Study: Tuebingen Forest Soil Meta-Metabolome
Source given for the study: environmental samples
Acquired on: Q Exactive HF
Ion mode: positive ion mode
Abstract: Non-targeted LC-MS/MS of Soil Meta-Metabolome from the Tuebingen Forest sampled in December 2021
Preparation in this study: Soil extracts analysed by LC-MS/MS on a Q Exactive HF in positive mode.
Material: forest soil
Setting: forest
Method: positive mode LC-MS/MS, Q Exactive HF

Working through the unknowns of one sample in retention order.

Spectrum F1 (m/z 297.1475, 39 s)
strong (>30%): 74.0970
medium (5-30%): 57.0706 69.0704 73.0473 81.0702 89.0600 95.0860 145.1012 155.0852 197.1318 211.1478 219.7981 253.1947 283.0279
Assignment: Mass differences fit C3H2O3 to 211.1478. Low-mass fragments fit 155.0852 C12H11+, 95.0860 C7H11+, 89.0600 C4H9O2+, 81.0702 C6H9+, 74.0970 C4H12N+, 69.0704 C5H9+.

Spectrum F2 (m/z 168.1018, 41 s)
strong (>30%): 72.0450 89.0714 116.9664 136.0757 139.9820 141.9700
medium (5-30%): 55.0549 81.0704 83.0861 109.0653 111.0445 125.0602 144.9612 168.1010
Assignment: Fragment formulas: 136.0757 C8H10NO+, 111.0445 C6H7O2+, 83.0861 C6H11+, 72.0450 C3H6NO+. Tentative composition C9H14NO2+.

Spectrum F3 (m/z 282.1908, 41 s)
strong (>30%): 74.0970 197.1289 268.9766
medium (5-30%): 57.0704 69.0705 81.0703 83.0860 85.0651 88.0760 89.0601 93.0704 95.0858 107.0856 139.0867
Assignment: Tentative composition C12H28NO6+. This spectrum alone may not be enough to confirm it.

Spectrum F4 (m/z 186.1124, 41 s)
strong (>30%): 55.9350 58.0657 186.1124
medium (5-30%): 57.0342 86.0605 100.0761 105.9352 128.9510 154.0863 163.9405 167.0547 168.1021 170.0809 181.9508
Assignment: Fragment formulas: 154.0863 C8H12NO2+, 58.0657 C3H8N+. Likely formula C9H15NO3 ([M+H]+, ion C9H16NO3+).

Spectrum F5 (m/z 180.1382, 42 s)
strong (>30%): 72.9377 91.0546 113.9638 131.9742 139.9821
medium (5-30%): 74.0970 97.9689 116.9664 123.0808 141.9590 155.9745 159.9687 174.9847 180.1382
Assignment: Fragments: 91.0546 C7H7+, 74.0970 C4H12N+. Tentative composition C11H18NO+. Some main peaks are unassigned, so the spectrum may be mixed.

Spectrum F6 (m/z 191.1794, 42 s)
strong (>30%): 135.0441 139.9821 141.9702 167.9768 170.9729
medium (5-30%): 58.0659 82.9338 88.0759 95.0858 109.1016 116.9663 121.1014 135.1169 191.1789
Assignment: Peaks explained: 109.1016 C8H13+, 95.0858 C7H11+. Tentative composition C14H23+. Some main peaks are unassigned, so the spectrum may be mixed.

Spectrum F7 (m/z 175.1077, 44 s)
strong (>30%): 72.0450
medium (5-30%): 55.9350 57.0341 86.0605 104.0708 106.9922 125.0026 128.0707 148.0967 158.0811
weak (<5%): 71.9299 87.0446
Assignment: Tentative composition C7H15N2O3+. This spectrum alone may not be enough to confirm it.
Ranked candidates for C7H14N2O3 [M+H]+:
  2-(5-aminopentanoylamino)acetic acid, NCCCCC(=O)NCC(=O)O (in silico) 0.14
  other 0.86

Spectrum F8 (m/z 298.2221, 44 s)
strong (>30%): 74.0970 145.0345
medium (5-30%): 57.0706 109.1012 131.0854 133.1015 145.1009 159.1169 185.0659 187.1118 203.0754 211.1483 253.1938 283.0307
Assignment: No confident match or formula.

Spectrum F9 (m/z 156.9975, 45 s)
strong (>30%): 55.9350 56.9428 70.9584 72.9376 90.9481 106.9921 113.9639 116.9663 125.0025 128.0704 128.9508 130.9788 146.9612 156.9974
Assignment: No annotation.

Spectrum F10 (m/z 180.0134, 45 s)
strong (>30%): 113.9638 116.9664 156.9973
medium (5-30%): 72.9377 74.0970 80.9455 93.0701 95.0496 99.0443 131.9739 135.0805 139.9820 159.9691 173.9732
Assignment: Not annotated.

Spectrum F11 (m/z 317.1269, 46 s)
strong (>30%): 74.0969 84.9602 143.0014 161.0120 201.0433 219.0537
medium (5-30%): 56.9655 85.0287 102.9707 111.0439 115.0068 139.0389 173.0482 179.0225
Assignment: Reads as calcium adduct ion (CaC13H25O6+).

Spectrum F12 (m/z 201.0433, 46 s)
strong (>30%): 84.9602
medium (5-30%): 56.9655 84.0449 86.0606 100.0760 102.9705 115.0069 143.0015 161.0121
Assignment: Reads as calcium adduct ion (CaC7H13O4+).

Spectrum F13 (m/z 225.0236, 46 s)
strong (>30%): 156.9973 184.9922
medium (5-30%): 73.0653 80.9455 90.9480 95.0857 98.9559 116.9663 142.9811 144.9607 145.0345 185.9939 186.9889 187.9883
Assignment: No confident match or formula.

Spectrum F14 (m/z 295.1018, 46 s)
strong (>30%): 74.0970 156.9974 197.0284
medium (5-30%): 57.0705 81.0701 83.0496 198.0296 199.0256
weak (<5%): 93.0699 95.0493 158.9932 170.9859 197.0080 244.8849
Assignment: Low-mass fragments fit 83.0496 C5H7O+, 81.0701 C6H9+, 74.0970 C4H12N+.

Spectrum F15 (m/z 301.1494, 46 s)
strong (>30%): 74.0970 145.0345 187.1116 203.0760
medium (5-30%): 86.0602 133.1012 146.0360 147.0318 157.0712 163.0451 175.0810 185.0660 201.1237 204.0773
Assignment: Low-mass fragments fit 86.0602 C4H8NO+.

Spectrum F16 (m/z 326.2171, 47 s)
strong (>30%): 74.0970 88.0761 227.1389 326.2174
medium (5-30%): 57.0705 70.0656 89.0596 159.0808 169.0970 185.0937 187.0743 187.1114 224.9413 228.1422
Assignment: Low-mass fragments fit 169.0970 C8H13N2O2+, 89.0596 C4H9O2+, 88.0761 C4H10NO+, 70.0656 C4H8N+. Often a marker: 70.0656 (proline immonium); isomers are possible.

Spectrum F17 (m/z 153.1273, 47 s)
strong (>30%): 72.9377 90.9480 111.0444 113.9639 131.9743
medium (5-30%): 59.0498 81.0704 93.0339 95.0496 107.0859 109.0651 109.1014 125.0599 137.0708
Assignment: Peaks explained: 109.1014 C8H13+, 95.0496 C6H7O+. The ion is C10H17O+. Some main peaks are unassigned, so the spectrum may be mixed.

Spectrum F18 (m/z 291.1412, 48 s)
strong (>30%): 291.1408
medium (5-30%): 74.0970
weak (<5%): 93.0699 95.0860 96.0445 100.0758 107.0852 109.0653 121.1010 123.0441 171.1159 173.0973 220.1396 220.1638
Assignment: Low-mass fragments fit 123.0441 C7H7O2+, 109.0653 C7H9O+, 107.0852 C8H11+, 100.0758 C5H10NO+, 96.0445 C5H6NO+, 95.0860 C7H11+, 93.0699 C7H9+.

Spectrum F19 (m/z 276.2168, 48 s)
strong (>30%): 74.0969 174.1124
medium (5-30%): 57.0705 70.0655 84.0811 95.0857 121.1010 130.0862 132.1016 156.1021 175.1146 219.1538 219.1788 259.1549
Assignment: Peaks explained: 174.1124 C8H16NO3+, 74.0969 C4H12N+. Likely formula C14H29NO4 ([M+H]+, ion C14H30NO4+).

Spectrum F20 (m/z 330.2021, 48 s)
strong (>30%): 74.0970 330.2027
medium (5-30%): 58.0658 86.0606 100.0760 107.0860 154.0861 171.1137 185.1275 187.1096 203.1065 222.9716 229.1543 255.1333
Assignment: Tentative composition C15H28N3O5+. This spectrum alone may not be enough to confirm it.

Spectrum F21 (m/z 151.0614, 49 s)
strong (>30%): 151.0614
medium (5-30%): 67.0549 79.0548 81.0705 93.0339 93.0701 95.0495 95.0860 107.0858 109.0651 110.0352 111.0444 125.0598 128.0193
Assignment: Tentative composition C6H7N4O+.

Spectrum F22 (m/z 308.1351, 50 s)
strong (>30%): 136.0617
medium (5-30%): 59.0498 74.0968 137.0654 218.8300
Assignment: Candidate ion formulas, none certain: C13H18N5O4+ (46% of fragment height). Low-mass fragments fit 136.0617 C5H6N5+, 74.0968 C4H12N+. Often a marker: 136.0617 (protonated adenine); isomers are possible.

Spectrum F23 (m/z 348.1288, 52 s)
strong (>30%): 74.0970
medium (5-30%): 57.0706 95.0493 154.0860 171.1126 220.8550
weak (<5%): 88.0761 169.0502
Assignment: Low-mass fragments fit 171.1126 C8H15N2O2+, 154.0860 C8H12NO2+, 95.0493 C6H7O+.

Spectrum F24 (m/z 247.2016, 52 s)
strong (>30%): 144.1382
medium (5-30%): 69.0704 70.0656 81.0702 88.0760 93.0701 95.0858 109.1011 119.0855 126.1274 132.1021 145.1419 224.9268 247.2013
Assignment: Candidate ion formulas, none certain: C12H27N2O3+ (83% of fragment height). If C12H27N2O3+: assigned ions: 144.1382 C8H18NO+, 132.1021 C6H14NO2+, 126.1274 C8H16N+, 95.0858 C7H11+, 81.0702 C6H9+, 69.0704 C5H9+.

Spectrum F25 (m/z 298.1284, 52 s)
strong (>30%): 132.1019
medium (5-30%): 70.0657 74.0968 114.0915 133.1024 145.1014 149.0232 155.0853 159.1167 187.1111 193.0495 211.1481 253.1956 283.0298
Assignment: Main product ions: 193.0495 C10H9O4+, 155.0853 C12H11+, 149.0232 C8H5O3+, 132.1019 C6H14NO2+, 74.0968 C4H12N+, 70.0657 C4H8N+. Tentative composition C14H20NO6+.
Ranked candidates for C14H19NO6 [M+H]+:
  2-[2-[bis(2-hydroxyethyl)amino]ethoxycarbonyl]benzoic acid, O=C(O)c1ccccc1C(=O)OCCN(CCO)CCO 0.20
  other 0.80

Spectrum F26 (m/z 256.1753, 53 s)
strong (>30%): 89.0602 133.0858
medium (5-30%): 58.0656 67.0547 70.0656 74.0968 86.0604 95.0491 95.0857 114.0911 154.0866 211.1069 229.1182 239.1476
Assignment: Assigned ions: 114.0911 C6H12NO+, 95.0491 C6H7O+, 89.0602 C4H9O2+, 58.0656 C3H8N+. Tentative composition C10H26NO6+.
Ranked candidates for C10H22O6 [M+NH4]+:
  pentaethylene glycol, OCCOCCOCCOCCOCCO 0.21
  other 0.79

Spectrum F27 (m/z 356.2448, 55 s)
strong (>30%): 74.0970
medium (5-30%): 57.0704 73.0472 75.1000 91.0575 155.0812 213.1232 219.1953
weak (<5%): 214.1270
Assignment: Low-mass fragments fit 155.0812 C7H11N2O2+, 74.0970 C4H12N+, 57.0704 C4H9+.

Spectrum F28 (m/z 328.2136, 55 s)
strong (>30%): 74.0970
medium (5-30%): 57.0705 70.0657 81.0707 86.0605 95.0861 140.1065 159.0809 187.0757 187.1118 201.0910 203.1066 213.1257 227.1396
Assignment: Low-mass fragments fit 95.0861 C7H11+, 86.0605 C4H8NO+, 74.0970 C4H12N+.

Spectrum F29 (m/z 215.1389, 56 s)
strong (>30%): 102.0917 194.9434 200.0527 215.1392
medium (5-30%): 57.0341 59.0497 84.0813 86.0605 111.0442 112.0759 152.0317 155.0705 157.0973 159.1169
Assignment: Peaks explained: 157.0973 C7H13N2O2+, 102.0917 C5H12NO+, 84.0813 C5H10N+. Tentative composition C10H19N2O3+. Class: Carboxylic acids and derivatives.
